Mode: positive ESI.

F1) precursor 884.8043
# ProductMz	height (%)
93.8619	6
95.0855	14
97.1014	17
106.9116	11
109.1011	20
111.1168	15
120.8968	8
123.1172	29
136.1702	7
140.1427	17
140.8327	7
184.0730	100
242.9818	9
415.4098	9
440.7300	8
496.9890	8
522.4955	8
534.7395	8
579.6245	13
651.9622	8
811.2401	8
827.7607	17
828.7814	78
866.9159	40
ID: By mass alone: 140.1427 C9H18N+, 123.1172 C9H15+, 111.1168 C8H15+, 109.1011 C8H13+, 97.1014 C7H13+, 95.0855 C7H11+. tR 4312 s.

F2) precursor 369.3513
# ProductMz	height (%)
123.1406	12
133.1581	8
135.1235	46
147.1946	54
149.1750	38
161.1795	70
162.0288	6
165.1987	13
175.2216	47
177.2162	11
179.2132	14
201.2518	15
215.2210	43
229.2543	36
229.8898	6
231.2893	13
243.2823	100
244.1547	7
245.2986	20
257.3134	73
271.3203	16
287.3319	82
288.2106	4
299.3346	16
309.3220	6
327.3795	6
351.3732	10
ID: The ion is C27H45+. A better scan would help confirm this. Much of the strong signal is not assigned to this ion. tR 4312 s.

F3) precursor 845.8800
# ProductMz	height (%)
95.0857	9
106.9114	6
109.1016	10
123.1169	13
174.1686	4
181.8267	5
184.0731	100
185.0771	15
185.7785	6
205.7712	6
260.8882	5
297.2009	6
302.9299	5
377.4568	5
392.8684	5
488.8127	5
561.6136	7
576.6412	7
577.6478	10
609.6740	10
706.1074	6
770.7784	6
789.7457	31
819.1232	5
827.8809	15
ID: By mass alone: 123.1169 C9H15+, 109.1016 C8H13+, 95.0857 C7H11+. tR 4312 s.

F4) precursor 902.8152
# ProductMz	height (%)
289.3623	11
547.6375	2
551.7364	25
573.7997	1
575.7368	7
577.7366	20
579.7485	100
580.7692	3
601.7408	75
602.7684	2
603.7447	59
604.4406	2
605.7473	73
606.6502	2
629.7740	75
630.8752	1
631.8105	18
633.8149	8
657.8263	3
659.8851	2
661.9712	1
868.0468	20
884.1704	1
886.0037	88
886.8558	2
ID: Ion formula probably C57H108NO6+. tR 4314 s.

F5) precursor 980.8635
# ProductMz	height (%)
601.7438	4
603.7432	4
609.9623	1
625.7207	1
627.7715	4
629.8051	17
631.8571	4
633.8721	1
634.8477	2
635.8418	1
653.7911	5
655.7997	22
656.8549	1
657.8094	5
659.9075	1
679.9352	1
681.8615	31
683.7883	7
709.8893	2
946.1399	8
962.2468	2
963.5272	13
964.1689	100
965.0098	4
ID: Ion formula probably C63H114NO6+. A better scan would help confirm this. Much of the strong signal is not assigned to this ion. tR 4314 s.

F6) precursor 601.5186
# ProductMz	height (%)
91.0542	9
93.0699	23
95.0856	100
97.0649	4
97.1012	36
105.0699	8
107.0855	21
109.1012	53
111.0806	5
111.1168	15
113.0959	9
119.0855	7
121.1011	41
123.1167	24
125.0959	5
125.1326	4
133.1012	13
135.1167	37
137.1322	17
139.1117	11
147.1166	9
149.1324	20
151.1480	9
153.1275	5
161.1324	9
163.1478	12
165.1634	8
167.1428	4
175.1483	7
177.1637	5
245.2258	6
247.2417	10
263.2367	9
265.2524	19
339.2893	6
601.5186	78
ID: Likely formula C39H70O5 ([M+H-H2O]+, ion C39H69O4+). tR 4314 s.
Fragment ions: m/z 91.0542 C7H7+ | m/z 93.0699 C7H9+ | m/z 95.0856 C7H11+ | m/z 97.0649 C6H9O+ | m/z 97.1012 C7H13+ | m/z 105.0699 C8H9+ | m/z 107.0855 C8H11+ | m/z 109.1012 C8H13+ | m/z 111.0806 C7H11O+ | m/z 111.1168 C8H15+ | m/z 113.0959 C7H13O+ | m/z 119.0855 C9H11+ | m/z 121.1011 C9H13+ | m/z 123.1167 C9H15+ | m/z 125.0959 C8H13O+ | m/z 125.1326 C9H17+ | m/z 133.1012 C10H13+ | m/z 135.1167 C10H15+ | m/z 137.1322 C10H17+ | m/z 139.1117 C9H15O+ | m/z 147.1166 C11H15+ | m/z 149.1324 C11H17+ | m/z 151.1480 C11H19+ | m/z 153.1275 C10H17O+ | m/z 161.1324 C12H17+ | m/z 163.1478 C12H19+ | m/z 165.1634 C12H21+ | m/z 175.1483 C13H19+ | m/z 177.1637 C13H21+ | m/z 245.2258 C18H29+ | m/z 247.2417 C18H31+ | m/z 263.2367 C18H31O+ | m/z 265.2524 C18H33O+ | m/z 339.2893 C21H39O3+ | m/z 601.5186 C39H69O4+ precursor

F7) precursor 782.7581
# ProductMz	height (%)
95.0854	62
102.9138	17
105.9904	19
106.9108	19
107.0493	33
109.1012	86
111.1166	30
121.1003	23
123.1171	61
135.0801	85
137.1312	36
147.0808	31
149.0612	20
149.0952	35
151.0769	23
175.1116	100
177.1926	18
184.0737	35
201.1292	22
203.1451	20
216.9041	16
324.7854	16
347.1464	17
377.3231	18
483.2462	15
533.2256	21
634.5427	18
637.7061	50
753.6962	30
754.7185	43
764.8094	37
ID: By mass alone: 123.1171 C9H15+, 121.1003 C9H13+, 111.1166 C8H15+, 109.1012 C8H13+, 95.0854 C7H11+. tR 4318 s.

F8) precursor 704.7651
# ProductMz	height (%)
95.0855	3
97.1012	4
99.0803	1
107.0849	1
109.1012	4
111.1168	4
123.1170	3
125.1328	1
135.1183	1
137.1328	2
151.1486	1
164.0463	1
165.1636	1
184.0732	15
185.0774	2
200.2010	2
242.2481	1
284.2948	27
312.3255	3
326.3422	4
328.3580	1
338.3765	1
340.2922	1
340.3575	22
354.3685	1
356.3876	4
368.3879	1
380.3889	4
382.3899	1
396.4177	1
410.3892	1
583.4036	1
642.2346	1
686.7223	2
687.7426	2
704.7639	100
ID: By mass alone: 137.1328 C10H17+, 125.1328 C9H17+, 123.1170 C9H15+, 111.1168 C8H15+, 109.1012 C8H13+, 97.1012 C7H13+, 95.0855 C7H11+. tR 4318 s.

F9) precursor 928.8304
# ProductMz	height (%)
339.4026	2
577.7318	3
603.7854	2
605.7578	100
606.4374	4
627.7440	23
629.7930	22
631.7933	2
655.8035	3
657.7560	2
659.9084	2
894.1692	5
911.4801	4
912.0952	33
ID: Ion formula probably C59H110NO6+. A better scan would help confirm this. tR 4320 s.

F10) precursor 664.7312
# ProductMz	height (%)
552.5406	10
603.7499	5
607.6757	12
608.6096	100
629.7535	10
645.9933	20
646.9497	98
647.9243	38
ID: Likely inorganic or metal-containing ion. tR 4321 s.

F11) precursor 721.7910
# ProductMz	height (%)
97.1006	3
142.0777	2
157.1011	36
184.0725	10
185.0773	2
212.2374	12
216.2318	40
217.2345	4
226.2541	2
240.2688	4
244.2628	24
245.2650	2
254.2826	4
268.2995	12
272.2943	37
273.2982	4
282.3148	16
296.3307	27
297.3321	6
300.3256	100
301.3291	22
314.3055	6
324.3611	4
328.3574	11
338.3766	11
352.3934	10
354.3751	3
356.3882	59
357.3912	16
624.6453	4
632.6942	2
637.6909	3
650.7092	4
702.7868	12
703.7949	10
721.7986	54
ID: Candidate ion formulas, none certain: C48H101N2O+ (74% of fragment height). By mass alone: 157.1011 C12H13+. tR 4321 s.

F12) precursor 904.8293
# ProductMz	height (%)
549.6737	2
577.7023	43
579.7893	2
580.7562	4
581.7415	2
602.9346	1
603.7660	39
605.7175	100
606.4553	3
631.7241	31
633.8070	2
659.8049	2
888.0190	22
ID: The ion is C57H110NO6+. A better scan would help confirm this. tR 4323 s.

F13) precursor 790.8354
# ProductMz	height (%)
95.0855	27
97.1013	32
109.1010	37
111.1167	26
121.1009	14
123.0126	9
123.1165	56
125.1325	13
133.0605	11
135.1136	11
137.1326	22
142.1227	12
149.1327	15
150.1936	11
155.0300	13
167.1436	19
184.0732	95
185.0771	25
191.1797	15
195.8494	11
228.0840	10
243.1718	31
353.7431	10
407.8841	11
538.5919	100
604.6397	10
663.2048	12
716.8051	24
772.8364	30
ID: By mass alone: 167.1436 C11H19O+, 149.1327 C11H17+, 137.1326 C10H17+, 125.1325 C9H17+, 123.1165 C9H15+, 121.1009 C9H13+, 111.1167 C8H15+, 109.1010 C8H13+, 97.1013 C7H13+, 95.0855 C7H11+. tR 4323 s.

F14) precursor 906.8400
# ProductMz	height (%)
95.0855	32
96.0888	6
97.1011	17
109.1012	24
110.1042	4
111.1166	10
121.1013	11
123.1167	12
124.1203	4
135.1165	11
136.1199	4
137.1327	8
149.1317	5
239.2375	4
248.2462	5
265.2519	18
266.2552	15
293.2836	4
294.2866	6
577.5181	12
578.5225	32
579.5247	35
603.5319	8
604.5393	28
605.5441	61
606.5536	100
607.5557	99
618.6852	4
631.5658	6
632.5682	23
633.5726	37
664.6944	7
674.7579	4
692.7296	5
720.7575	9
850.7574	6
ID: Ion formula probably C57H112NO6+. Likely class: Glycerolipids. A better scan would help confirm this. tR 4324 s.
Fragment ions: m/z 95.0855 C7H11+ | m/z 97.1011 C7H13+ | m/z 109.1012 C8H13+ | m/z 111.1166 C8H15+ | m/z 121.1013 C9H13+ | m/z 123.1167 C9H15+ | m/z 135.1165 C10H15+ | m/z 137.1327 C10H17+ | m/z 149.1317 C11H17+ | m/z 265.2519 C18H33O+ | m/z 293.2836 C20H37O+ | m/z 577.5181 C37H69O4+ | m/z 604.5393 C39H72O4+• | m/z 633.5726 C40H75NO4+• | m/z 664.6944 C44H90NO2+ | m/z 692.7296 C46H94NO2+ | m/z 720.7575 C48H98NO2+

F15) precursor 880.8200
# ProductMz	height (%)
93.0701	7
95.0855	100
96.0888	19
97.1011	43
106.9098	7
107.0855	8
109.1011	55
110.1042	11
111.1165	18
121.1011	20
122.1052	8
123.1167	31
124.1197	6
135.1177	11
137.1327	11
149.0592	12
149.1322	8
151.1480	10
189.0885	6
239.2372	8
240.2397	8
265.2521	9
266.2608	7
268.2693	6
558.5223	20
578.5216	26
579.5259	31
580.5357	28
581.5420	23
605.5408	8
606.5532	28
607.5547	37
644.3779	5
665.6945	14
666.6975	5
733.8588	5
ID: By mass alone: 151.1480 C11H19+, 149.1322 C11H17+, 137.1327 C10H17+, 135.1177 C10H15+, 123.1167 C9H15+, 121.1011 C9H13+, 111.1165 C8H15+, 109.1011 C8H13+, 107.0855 C8H11+, 97.1011 C7H13+, 95.0855 C7H11+, 93.0701 C7H9+. tR 4324 s.

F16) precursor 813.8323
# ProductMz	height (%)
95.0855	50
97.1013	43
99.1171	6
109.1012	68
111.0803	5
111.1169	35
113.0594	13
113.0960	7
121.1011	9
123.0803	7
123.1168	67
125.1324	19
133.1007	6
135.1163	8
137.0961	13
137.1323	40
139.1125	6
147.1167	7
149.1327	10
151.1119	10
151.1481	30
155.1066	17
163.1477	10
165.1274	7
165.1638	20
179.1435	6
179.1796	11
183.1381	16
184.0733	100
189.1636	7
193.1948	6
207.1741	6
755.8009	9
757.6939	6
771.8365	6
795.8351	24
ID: By mass alone: 165.1638 C12H21+, 163.1477 C12H19+, 151.1481 C11H19+, 149.1327 C11H17+, 147.1167 C11H15+, 139.1125 C9H15O+, 137.1323 C10H17+, 135.1163 C10H15+, 133.1007 C10H13+, 125.1324 C9H17+, 123.1168 C9H15+, 121.1011 C9H13+, 111.1169 C8H15+, 109.1012 C8H13+, 99.1171 C7H15+, 97.1013 C7H13+, 95.0855 C7H11+. tR 4324 s.

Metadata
Sample origin: Homo sapiens
MS platform: LTQ Orbitrap Velos
Time: 24 h
Method: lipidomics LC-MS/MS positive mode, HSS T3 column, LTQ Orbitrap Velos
Treatment: mock infection
Material: primary human airway epithelial cells
Project: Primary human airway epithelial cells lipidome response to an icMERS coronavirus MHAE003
